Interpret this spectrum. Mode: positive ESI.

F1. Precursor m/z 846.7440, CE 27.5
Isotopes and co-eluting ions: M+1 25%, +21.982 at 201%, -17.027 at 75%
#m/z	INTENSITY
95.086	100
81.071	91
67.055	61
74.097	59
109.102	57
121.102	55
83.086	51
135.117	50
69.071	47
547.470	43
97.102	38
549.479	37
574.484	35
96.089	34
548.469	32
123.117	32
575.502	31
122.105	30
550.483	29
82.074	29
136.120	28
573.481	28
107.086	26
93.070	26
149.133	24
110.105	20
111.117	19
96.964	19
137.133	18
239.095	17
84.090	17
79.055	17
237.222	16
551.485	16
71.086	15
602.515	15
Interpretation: Tentative composition C53H98NO6+. The selected precursor is its M+2 isotope peak. Observed at 1054 s.

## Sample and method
Sample origin: Homo sapiens
MS platform: Thermo Q Exactive Orbitrap
Preparation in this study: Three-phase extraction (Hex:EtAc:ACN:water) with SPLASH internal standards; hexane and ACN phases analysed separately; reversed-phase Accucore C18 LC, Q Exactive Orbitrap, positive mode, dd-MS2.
Clinical group: healthy
Material: adipose tissue
Extract: hexane phase (neutral lipids)
Sample: chromatography: Reversed phase; Thermo Accucore C18 (150 x 2.1mm,2.6um); sample source: Gluteal WAT
Title: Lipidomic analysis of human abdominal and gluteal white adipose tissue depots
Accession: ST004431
